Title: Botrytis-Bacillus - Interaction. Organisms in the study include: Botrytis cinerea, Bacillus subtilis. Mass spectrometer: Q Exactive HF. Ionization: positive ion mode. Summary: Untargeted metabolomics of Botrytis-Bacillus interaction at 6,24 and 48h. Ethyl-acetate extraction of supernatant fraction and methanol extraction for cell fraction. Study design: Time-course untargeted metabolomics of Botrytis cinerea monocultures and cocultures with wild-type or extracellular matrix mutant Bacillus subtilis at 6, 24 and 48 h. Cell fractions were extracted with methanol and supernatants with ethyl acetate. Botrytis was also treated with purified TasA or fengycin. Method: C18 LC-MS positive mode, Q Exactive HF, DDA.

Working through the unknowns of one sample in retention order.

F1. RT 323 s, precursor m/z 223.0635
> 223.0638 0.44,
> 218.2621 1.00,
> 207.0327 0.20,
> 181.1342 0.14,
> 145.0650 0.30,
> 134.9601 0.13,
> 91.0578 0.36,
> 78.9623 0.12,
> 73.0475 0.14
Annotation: Reads as metal adduct ion. A better scan would help confirm this. Confidence 0.82.

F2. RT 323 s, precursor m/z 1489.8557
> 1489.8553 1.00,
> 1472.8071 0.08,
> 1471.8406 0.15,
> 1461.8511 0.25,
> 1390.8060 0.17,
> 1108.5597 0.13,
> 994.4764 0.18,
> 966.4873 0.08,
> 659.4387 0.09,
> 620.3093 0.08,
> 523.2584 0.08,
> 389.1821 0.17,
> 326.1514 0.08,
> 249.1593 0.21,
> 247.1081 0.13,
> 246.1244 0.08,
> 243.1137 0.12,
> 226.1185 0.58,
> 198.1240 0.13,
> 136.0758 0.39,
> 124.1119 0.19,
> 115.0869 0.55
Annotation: Tentatively SNA-60-367-23, CCC(C)C1NC(=O)C(Cc2ccc(O)cc2)NC(=O)C(CCC(N)=O)NC(=O)C2CCCN2C(=O)C(C(C)C)NC(=O)C(CCC(=O)O)NC(=O)C(C(C)O)NC(=O)C(NC(=O)C(CCCN)NC(=O)C(CCC(=O)O)NC(=O)CCCCCCCCCCCCCC(C)C)Cc2ccc(cc2)OC1=O or a related isomer (C75H116N12O19, [M+H]+). Likely class: Peptidomimetics. Confidence 0.52.
Annotated peaks: 115.0869: C5H11N2O+ | 124.1119: C8H14N+ | 136.0758: C8H10NO+ | 198.1240: C9H16N3O2+ | 226.1185: C10H16N3O3+ | 243.1137: C14H15N2O2+ | 246.1244: C13H16N3O2+ | 247.1081: C13H15N2O3+ | 249.1593: C14H21N2O2+ | 326.1514: C18H20N3O3+ | 1489.8553: precursor
Candidates for C75H116N12O19 [M+H]+, with the chance of each: SNA-60-367-23, CCC(C)C1NC(=O)C(Cc2ccc(O)cc2)NC(=O)C(CCC(N)=O)NC(=O)C2CCCN2C(=O)C(C(C)C)NC(=O)C(CCC(=O)O)NC(=O)C(C(C)O)NC(=O)C(NC(=O)C(CCCN)NC(=O)C(CCC(=O)O)NC(=O)CCCCCCCCCCCCCC(C)C)Cc2ccc(cc2)OC1=O 0.23 | SNA-60-367-21, CCC(C)CCCCCCCCCCCCC(=O)NC(CCC(=O)O)C(=O)NC(CCCN)C(=O)NC1Cc2ccc(cc2)OC(=O)C(C(C)CC)NC(=O)C(Cc2ccc(O)cc2)NC(=O)C(CCC(N)=O)NC(=O)C2CCCN2C(=O)C(C(C)C)NC(=O)C(CCC(=O)O)NC(=O)C(C(C)O)NC1=O 0.15 | none of these 0.62

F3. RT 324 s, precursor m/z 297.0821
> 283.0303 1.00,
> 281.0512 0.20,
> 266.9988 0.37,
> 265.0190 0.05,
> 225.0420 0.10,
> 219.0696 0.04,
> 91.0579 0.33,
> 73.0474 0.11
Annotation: Likely iron adduct ion: FeC10H25O4S+. Confidence 0.68.

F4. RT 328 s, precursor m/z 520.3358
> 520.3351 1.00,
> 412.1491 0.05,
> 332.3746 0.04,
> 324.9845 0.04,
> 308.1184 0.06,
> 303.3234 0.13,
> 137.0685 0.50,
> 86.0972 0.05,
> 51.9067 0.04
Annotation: Ion C26H47N3NaO6+, likely [M+Na]+ of C26H47N3O6; structure open. A better scan would help confirm this. Confidence 0.70.
Annotated peaks: 86.0972: C5H12N+ | 137.0685: C5H10N2NaO+ | 520.3351: precursor

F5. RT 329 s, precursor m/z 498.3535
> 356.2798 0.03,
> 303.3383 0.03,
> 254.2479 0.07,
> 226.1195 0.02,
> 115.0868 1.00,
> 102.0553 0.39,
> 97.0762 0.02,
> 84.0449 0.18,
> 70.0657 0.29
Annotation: Ion C26H48N3O6+, likely [M+H]+ of C26H47N3O6; structure open. Confidence 0.82.
Annotated peaks: 70.0657: C4H8N+ | 84.0449: C4H6NO+ | 102.0553: C4H8NO2+ | 115.0868: C5H11N2O+ | 254.2479: C16H32NO+

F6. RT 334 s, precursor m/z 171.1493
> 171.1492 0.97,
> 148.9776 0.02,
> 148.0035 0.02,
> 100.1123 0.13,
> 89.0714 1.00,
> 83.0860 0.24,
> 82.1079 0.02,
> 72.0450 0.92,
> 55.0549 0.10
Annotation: Ion C9H19N2O+, likely [M+H]+ of C9H18N2O; structure open. Confidence 0.90.
Annotated peaks: 55.0549: C4H7+ | 72.0450: C3H6NO+ (C6H13N lost) | 83.0860: C6H11+ (C3H8N2O lost) | 89.0714: C3H9N2O+ (C6H10 lost) | 100.1123: C6H14N+ (C3H5NO lost) | 171.1492: precursor
Candidates for C9H18N2O [M+H]+, with the chance of each: 3-Cyclohexyl-1,1-dimethylurea, CN(C)C(=O)NC1CCCCC1 0.28 | none of these 0.72

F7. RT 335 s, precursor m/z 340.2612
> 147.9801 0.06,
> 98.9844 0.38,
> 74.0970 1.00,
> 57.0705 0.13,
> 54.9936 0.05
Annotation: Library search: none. No formula scored well. Low-mass fragments fit 74.0970 C4H12N+, 57.0705 C4H9+.

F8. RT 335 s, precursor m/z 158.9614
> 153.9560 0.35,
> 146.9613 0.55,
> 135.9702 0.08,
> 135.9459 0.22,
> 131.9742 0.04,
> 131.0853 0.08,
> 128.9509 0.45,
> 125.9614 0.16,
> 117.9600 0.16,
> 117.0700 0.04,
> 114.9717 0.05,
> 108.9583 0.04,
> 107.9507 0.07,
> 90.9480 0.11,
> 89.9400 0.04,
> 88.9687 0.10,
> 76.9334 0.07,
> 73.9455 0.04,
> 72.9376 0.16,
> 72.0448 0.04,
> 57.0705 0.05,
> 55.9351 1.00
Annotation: Reads as inorganic or metal-containing ion. Confidence 0.80.

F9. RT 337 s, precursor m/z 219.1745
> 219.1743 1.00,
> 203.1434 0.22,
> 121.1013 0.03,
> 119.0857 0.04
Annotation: Ion C15H23O+, likely [M+H]+ of C15H22O; structure open. Confidence 0.70.
Annotated peaks: 119.0857: C9H11+ | 121.1013: C9H13+ (C6H10O lost) | 203.1434: C14H19O+ (CH4 lost) | 219.1743: precursor
Candidates, with the chance of each: 2-[1-methyl-2,4-bis(prop-1-en-2-yl)cyclohexyl]ethenone, C=C(C)C1CCC(C)(C=C=O)C(C(=C)C)C1 as [M+H]+ 0.25 | Turmerone, CC(C)=CC(=O)CC(C)C1=CCC(C)=CC1 as [M+H]+ 0.12 | 3,5-Di-tert-butyl-4-hydroxybenzyl alcohol, CC(C)(C)c1cc(CO)cc(C(C)(C)C)c1O as [M+H-H2O]+ 0.04 | none of these 0.59

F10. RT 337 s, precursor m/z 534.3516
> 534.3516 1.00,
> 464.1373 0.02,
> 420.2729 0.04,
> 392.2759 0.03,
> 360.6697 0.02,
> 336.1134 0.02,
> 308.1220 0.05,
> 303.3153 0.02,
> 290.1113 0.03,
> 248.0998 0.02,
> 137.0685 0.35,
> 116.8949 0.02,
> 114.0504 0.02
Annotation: Ion C27H49N3NaO6+, likely [M+Na]+ of C27H49N3O6; structure open. Another ion of the same compound would help confirm this. Confidence 0.86.
Annotated peaks: 137.0685: C5H10N2NaO+ | 290.1113: C12H17N3NaO4+ | 308.1220: C12H19N3NaO5+ | 392.2759: C18H38N3O6+ | 420.2729: C22H39NNaO5+ | 534.3516: precursor

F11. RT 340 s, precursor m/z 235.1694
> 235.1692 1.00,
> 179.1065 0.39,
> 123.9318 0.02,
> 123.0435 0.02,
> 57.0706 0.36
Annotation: [M+H]+ of C15H22O2, probably 3,5-Ditert-butyl-4-hydroxybenzaldehyde, CC(C)(C)c1cc(C=O)cc(C(C)(C)C)c1O. Confidence 0.88.
Annotated peaks: 57.0706: C4H9+ from *C(C)(C)C | 123.0435: C7H7O2+ | 179.1065: C11H15O2+ from *c1cc(C=O)cc(C(C)(C)C)c1O | 235.1692: precursor
Candidates for C15H22O2 [M+H]+, with the chance of each: 3,5-Ditert-butyl-4-hydroxybenzaldehyde, CC(C)(C)c1cc(C=O)cc(C(C)(C)C)c1O 0.88 | 3,5-Di-tert-butylsalicylaldehyde, CC(C)(C)c1cc(C=O)c(O)c(C(C)(C)C)c1 0.06 | none of these 0.06

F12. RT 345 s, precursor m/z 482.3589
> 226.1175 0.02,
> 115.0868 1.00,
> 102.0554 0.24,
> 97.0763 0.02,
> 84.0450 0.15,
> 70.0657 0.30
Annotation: Ion formula probably C26H48N3O5+. Likely class: Carboxylic acids and derivatives. Confidence 0.81.
Annotated peaks: 70.0657: C4H8N+ | 84.0450: C4H6NO+ | 102.0554: C4H8NO2+ | 115.0868: C5H11N2O+

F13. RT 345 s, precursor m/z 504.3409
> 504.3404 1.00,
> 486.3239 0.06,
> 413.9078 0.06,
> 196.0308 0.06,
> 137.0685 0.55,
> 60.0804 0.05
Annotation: Ion C26H47N3NaO5+, likely [M+Na]+ of C26H47N3O5; structure open. Another ion of the same compound would help confirm this. Confidence 0.76.
Annotated peaks: 60.0804: C3H10N+ | 137.0685: C5H10N2NaO+ | 504.3404: precursor

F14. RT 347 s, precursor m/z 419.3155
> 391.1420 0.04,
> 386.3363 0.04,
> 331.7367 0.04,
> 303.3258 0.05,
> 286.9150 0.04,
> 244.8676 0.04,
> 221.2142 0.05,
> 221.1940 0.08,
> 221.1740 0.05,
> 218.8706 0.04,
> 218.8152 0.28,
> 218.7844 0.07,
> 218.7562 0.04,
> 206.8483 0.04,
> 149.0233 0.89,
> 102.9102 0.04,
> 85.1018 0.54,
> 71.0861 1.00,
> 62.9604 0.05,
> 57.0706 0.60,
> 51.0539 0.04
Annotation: Ion C26H43O4+, likely [M+H]+ of C26H42O4; structure open. Likely class: Benzene and substituted derivatives. Confidence 0.95.
Annotated peaks: 57.0706: C4H9+ | 71.0861: C5H11+ | 85.1018: C6H13+ | 149.0233: C8H5O3+
Candidates for C26H42O4 [M+H]+, with the chance of each: Diisononyl phthalate, CC(C)CCCCCCOC(=O)c1ccccc1C(=O)OCCCCCCC(C)C 0.30 | Bis(3,5,5-trimethylhexyl) phthalate, CC(CCOC(=O)c1ccccc1C(=O)OCCC(C)CC(C)(C)C)CC(C)(C)C 0.05 | bis(2,4-dimethylheptyl) benzene-1,2-dicarboxylate, CCCC(C)CC(C)COC(=O)c1ccccc1C(=O)OCC(C)CC(C)CCC 0.03 | none of these 0.62

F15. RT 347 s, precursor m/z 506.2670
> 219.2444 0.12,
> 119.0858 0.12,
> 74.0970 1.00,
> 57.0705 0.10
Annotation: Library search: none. Formula candidates: C27H41NO6P+ 0.45. Low-mass fragments fit 119.0858 C9H11+, 74.0970 C4H12N+, 57.0705 C4H9+.
